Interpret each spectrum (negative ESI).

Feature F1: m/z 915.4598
Dominant [70-100%] at m/z 209.1176 [C12H17O3-].
Major [30-70%] at m/z 397.1347 [C15H25O12-].
Minor [10-30%] at m/z 71.0125; 89.0231; 101.0232; 207.1020 [C12H15O3-]; 227.1284 [C12H19O4-]; 289.1808 [C18H25O3-]; 307.1913 [C18H27O4-]; 309.2071 [C18H29O4-]; 415.1456 [C15H27O13-]; 915.4618 [C45H71O19- (precursor)].
Trace [0-10%] at m/z 113.0233; 163.1118; 197.1178 [C11H17O3-]; 210.1211; 225.1127 [C12H17O4-]; 245.1905 [C17H25O-].
Tentative composition C45H71O19-. Collision energy 27.5.

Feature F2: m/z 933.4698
Dominant [70-100%] at m/z 309.2069 [C18H29O4-].
Major [30-70%] at m/z 71.0125; 171.1017; 201.1126 [C10H17O4-]; 209.1176 [C12H17O3-]; 225.1127 [C12H17O4-]; 291.1967 [C18H27O3-]; 397.1348 [C15H25O12-].
Minor [10-30%] at m/z 85.0282; 89.0231; 97.0283; 101.0232; 113.0232; 125.0234; 163.1119; 197.1176 [C11H17O3-]; 207.1021 [C12H15O3-]; 415.1455 [C15H27O13-].
Tentative composition C45H73O20-. Collision energy 27.5.

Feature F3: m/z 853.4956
Dominant [70-100%] at m/z 307.1913 [C18H27O4-]; 327.2174 [C18H31O5-].
Major [30-70%] at m/z 61.9870; 171.1017; 197.1176 [C11H17O3-]; 209.1176 [C12H17O3-]; 253.0926 [C9H17O8-]; 289.1809 [C18H25O3-]; 309.2069 [C18H29O4-].
Minor [10-30%] at m/z 71.0126; 85.0282; 101.0232; 211.1333 [C12H19O3-]; 229.1437; 245.1908 [C17H25O-]; 291.1964 [C18H27O3-]; 325.2018 [C18H29O5-].
Trace [0-10%] at m/z 235.0818 [C9H15O7-].
Tentative composition C45H73O15-. Collision energy 27.5.

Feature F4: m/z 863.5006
Dominant [70-100%] at m/z 209.1176 [C12H17O3-].
Major [30-70%] at m/z 255.2326 [C16H31O2-]; 397.1346 [C15H25O12-].
Minor [10-30%] at m/z 71.0125; 89.0231; 101.0232; 227.1283 [C12H19O4-].
Trace [0-10%] at m/z 83.0489; 87.0074; 113.0233; 119.0339; 125.0233; 179.0551; 210.1211; 235.0819 [C9H15O7-]; 256.2359; 379.1241 [C15H23O11-]; 415.1455 [C15H27O13-].
Tentative composition C43H75O17-. Collision energy 27.5.

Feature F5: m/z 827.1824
Dominant [70-100%] at m/z 447.0871 [C28H15O6-].
Major [30-70%] at m/z 491.0771 [C29H15O8-]; 665.1304 [C36H25O13-].
Minor [10-30%] at m/z 191.0552; 429.0763; 445.0711; 446.0792; 448.0911; 473.0666; 647.1214 [C36H23O12-]; 666.1337.
Trace [0-10%] at m/z 175.0389; 209.1174; 401.0819; 428.0680; 430.0829; 492.0797; 827.1845 [C42H35O18- (precursor)].
Tentative composition C42H35O18-. Collision energy 27.5.

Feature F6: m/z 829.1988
Dominant [70-100%] at m/z 829.1985 [C42H37O18- (precursor)].
Major [30-70%] at m/z 448.0946 [C28H16O6-•]; 475.0816 [C29H15O7-]; 493.0927 [C29H17O8-]; 637.1354 [C35H25O12-]; 667.1446 [C36H27O13-].
Minor [10-30%] at m/z 93.0333; 191.0554 [C7H11O6-]; 431.0920 [C28H15O5-]; 447.0878 [C28H15O6-]; 449.1025 [C28H17O6-]; 474.0732; 492.0843 [C29H16O8-•]; 655.1462 [C35H27O13-]; 666.1384 [C36H26O13-•].
Trace [0-10%] at m/z 85.0282; 476.0862; 649.1324.
Tentative composition C42H37O18-. Collision energy 27.5.

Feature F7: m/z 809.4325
Dominant [70-100%] at m/z 223.1334 [C13H19O3-].
Major [30-70%] at m/z 289.1808 [C18H25O3-]; 307.1913 [C18H27O4-].
Minor [10-30%] at m/z 59.0125; 195.1384 [C12H19O2-]; 205.1228 [C13H17O2-]; 253.0927 [C9H17O8-].
Trace [0-10%] at m/z 71.0125; 89.0231; 101.0232; 167.1064; 185.1174; 209.1175; 224.1368; 235.0816 [C9H15O7-]; 245.1906 [C17H25O-]; 459.2235 [C22H35O10-]; 633.3268 [C34H49O11-].
Tentative composition C42H65O15-. Collision energy 27.5.

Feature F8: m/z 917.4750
Dominant [70-100%] at m/z 293.2123 [C18H29O3-].
Major [30-70%] at m/z 71.0125; 171.1018; 209.1176 [C12H17O3-]; 225.1127 [C12H17O4-]; 397.1350 [C15H25O12-].
Minor [10-30%] at m/z 89.0232; 101.0232; 113.0234; 201.1126 [C10H17O4-]; 207.1021 [C12H15O3-]; 291.1966 [C18H27O3-]; 415.1455 [C15H27O13-].
Trace [0-10%] at m/z 85.0282; 163.1120; 195.1381; 294.2152; 309.2073 [C18H29O4-].
Tentative composition C45H73O19-. Collision energy 27.5.

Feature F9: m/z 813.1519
Dominant [70-100%] at m/z 301.0350 [C15H9O7-]; 457.0561 [C25H13O9-].
Major [30-70%] at m/z 151.0026; 315.0483; 477.0589.
Minor [10-30%] at m/z 107.0127; 121.0284; 152.0105; 165.0185; 178.9980; 299.0194; 309.0401 [C17H9O6-]; 429.0608 [C24H13O8-]; 458.0597.
Trace [0-10%] at m/z 161.0233; 271.0244; 300.0265; 395.0082.
C37H33O21-; most likely C37H34O21 as [M-H]-. No structure assigned. Likely class: Flavonoids. Collision energy 27.5.

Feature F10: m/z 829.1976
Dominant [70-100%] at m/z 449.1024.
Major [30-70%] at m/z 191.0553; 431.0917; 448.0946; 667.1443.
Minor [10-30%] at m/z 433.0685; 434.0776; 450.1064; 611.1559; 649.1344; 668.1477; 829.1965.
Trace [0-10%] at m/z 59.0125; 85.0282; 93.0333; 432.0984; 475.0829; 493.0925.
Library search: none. No confident formula. Losses from the precursor: C6H10O5 to 667.1443, C6H12O6 to 649.1344. Collision energy 27.5.

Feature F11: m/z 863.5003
Dominant [70-100%] at m/z 209.1176 [C12H17O3-].
Major [30-70%] at m/z 255.2325 [C16H31O2-]; 397.1345 [C15H25O12-].
Minor [10-30%] at m/z 71.0125; 89.0231; 101.0231; 227.1282 [C12H19O4-].
Trace [0-10%] at m/z 83.0489; 85.0282; 87.0075; 113.0232; 125.0233; 163.1120 [C11H15O-]; 210.1211; 235.0817 [C9H15O7-]; 256.2362; 379.1240 [C15H23O11-]; 415.1452 [C15H27O13-].
Tentative composition C43H75O17-. Collision energy 27.5.

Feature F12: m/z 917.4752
Dominant [70-100%] at m/z 209.1177 [C12H17O3-]; 309.2070 [C18H29O4-].
Major [30-70%] at m/z 197.1176 [C11H17O3-]; 397.1349 [C15H25O12-].
Minor [10-30%] at m/z 71.0125; 89.0231; 101.0232; 227.1284 [C12H19O4-]; 291.1966 [C18H27O3-]; 415.1456 [C15H27O13-].
Trace [0-10%] at m/z 83.0490; 111.0804; 113.0233; 125.0234; 163.1119; 210.1211; 293.2121 [C18H29O3-]; 310.2104.
Tentative composition C45H73O19-. Collision energy 27.5.

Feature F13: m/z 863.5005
Dominant [70-100%] at m/z 209.1177 [C12H17O3-].
Major [30-70%] at m/z 255.2327 [C16H31O2-].
Minor [10-30%] at m/z 71.0125; 89.0231; 101.0232; 227.1284 [C12H19O4-]; 397.1348 [C15H25O12-].
Trace [0-10%] at m/z 83.0490; 85.0282; 87.0075; 113.0233; 125.0233; 163.1120; 179.0551; 210.1212; 235.0820 [C9H15O7-]; 379.1243 [C15H23O11-]; 415.1455 [C15H27O13-].
Tentative composition C43H75O17-. Collision energy 27.5.

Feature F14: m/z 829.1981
Dominant [70-100%] at m/z 191.0554 [C7H11O6-]; 475.0815 [C29H15O7-]; 493.0922 [C29H17O8-]; 667.1434; 829.1978 [C42H37O18- (precursor)].
Major [30-70%] at m/z 431.0917 [C28H15O5-]; 448.0946 [C28H16O6-•]; 449.1014; 492.0842 [C29H16O8-•]; 637.1350 [C35H25O12-]; 666.1372 [C36H26O13-•].
Minor [10-30%] at m/z 85.0282; 93.0333; 315.0661 [C20H11O4-]; 447.0869 [C28H15O6-]; 457.0718; 474.0729; 655.1460 [C35H27O13-].
Tentative composition C42H37O18-. Collision energy 27.5.

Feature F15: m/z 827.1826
Dominant [70-100%] at m/z 501.0614; 502.0683; 664.1222 [C36H24O13-•]; 827.1828 [C42H35O18- (precursor)].
Major [30-70%] at m/z 299.0559 [C16H11O6-]; 665.1286.
Minor [10-30%] at m/z 284.0324 [C15H8O6-•]; 379.0126; 473.0664; 503.0746.
Trace [0-10%] at m/z 125.0233; 161.0241 [C9H5O3-]; 209.1174; 227.0341; 255.0296; 445.0714; 484.0583; 666.1321.
Tentative composition C42H35O18-. Collision energy 27.5.

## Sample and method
Study organism: Carya illinoinensis
MS platform: Q Exactive
Project: Reference metabolome of Carya illinoinensis, several tissues, redundant spectra removed
